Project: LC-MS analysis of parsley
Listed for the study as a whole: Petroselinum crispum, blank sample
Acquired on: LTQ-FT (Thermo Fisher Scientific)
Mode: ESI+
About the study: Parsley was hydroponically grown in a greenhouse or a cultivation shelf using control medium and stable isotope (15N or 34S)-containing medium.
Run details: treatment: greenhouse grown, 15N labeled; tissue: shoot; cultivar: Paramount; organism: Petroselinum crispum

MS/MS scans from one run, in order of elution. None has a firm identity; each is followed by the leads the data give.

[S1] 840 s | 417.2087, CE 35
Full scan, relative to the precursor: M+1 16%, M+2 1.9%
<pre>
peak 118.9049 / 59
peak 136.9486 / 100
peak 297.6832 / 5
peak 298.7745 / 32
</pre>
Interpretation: Best ion formula, uncertain: C24H33O4S+. Some main peaks are unassigned, so the spectrum may be mixed.

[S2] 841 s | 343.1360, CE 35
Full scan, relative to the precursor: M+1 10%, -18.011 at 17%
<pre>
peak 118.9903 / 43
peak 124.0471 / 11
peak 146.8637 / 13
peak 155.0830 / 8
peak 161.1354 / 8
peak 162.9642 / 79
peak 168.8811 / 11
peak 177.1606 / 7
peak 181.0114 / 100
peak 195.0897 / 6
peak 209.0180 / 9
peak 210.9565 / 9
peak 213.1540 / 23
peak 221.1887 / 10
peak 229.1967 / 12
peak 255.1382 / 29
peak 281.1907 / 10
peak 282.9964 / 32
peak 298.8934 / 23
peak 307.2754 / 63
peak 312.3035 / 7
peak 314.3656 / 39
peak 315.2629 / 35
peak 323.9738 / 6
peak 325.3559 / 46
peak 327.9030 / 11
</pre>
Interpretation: Best ion formula, uncertain: C14H24NaO8+. Some main peaks are unassigned, so the spectrum may be mixed.

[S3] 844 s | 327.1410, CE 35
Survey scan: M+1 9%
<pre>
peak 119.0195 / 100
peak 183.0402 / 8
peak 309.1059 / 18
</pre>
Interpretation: Unknown.

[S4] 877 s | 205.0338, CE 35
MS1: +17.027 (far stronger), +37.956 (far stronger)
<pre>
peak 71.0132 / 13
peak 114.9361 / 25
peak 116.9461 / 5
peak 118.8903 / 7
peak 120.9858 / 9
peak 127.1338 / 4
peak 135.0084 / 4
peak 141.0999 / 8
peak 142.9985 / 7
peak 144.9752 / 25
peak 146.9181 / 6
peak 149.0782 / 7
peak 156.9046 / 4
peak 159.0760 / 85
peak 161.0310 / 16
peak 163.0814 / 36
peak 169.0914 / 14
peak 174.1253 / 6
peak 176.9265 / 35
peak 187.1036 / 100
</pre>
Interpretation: Unknown.

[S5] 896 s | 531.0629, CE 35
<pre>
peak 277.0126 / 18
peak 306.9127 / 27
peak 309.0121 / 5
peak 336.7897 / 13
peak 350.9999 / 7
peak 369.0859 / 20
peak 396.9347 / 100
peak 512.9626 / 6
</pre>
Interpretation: Reads as inorganic or metal-containing ion.

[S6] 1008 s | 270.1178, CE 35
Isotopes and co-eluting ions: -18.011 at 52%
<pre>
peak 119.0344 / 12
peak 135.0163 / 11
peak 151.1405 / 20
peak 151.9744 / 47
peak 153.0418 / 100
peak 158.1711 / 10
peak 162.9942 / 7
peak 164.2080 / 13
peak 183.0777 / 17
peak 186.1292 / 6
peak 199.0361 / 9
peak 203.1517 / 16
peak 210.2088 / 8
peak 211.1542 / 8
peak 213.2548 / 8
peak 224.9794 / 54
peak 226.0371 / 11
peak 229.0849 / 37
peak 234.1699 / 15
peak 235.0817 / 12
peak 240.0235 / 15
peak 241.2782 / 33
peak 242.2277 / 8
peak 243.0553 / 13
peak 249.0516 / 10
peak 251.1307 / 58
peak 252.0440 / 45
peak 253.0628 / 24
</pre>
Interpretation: Mass differences fit H2O + NH3 to 235.0817.

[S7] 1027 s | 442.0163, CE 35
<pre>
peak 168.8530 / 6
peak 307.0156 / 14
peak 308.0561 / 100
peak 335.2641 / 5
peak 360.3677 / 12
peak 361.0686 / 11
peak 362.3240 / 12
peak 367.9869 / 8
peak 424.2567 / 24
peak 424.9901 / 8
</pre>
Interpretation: Candidate ion formulas, none certain: C19H12N3O6S2+, score 0.18. The spectrum may be mixed.

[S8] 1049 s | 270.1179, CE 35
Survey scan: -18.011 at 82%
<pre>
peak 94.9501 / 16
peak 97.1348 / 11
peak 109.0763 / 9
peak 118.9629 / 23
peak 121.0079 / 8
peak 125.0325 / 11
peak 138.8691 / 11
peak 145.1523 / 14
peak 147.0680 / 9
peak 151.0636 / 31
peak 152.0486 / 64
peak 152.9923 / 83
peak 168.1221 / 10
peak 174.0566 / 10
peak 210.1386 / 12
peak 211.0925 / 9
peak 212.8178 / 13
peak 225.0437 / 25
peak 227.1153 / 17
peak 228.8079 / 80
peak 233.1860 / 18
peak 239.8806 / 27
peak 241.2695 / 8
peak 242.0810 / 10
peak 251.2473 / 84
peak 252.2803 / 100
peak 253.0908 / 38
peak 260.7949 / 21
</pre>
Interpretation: Mass differences fit NH3 to 253.0908.
